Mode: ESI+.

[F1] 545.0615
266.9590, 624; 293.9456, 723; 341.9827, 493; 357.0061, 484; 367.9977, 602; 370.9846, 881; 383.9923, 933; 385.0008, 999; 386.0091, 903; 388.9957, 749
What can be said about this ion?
Formula: undetermined. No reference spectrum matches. tR 75 s.

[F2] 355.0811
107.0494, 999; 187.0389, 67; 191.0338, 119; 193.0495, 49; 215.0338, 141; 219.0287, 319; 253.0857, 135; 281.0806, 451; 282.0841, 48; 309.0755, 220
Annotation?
Fragments with one fitting formula: 107.0494 C7H7O+. Formula: undetermined. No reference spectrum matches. tR 76 s.

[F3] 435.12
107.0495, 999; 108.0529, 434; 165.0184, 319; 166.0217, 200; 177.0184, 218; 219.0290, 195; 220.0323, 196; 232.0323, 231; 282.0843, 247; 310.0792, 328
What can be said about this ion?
Fragments with one fitting formula: 107.0495 C7H7O+. Formula: undetermined. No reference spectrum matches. tR 76 s.

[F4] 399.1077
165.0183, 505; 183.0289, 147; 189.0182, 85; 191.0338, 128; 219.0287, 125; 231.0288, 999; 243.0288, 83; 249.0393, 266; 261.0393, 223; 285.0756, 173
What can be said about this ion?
Formula: undetermined. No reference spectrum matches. tR 109 s.

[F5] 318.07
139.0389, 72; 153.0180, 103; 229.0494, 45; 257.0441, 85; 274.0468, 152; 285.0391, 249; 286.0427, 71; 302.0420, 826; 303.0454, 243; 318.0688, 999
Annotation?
Fragments with one fitting formula: 139.0389 C7H7O3+. Formula: undetermined. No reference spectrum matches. tR 121 s.

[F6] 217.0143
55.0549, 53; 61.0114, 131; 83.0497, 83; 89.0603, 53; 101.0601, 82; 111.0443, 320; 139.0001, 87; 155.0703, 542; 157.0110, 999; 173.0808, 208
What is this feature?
Formula: undetermined. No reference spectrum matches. tR 126 s.

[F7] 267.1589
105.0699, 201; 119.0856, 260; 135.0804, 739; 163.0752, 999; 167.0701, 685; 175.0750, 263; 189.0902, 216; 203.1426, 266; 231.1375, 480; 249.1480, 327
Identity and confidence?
Fragments with one fitting formula: 135.0804 C9H11O+, 119.0856 C9H11+, 105.0699 C8H9+. Formula: undetermined. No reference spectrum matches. tR 160 s.

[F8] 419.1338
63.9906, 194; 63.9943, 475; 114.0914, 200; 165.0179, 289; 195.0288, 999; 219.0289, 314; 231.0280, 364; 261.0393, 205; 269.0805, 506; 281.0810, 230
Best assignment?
Fragments with one fitting formula: 114.0914 C6H12NO+. Formula: undetermined. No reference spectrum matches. tR 164 s.

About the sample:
Organism or sample type: Euphorbiaceae
Instrument: Q-Exactive Plus
Preparation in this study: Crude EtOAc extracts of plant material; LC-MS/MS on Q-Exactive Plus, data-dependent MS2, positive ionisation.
Setting: New Caledonia
Method: Q-Exactive Plus, ddMS2, positive mode
Material: plant crude extract
Extract: ethyl acetate
Study: New Caledonian Euphorbiaceae part2
Accession: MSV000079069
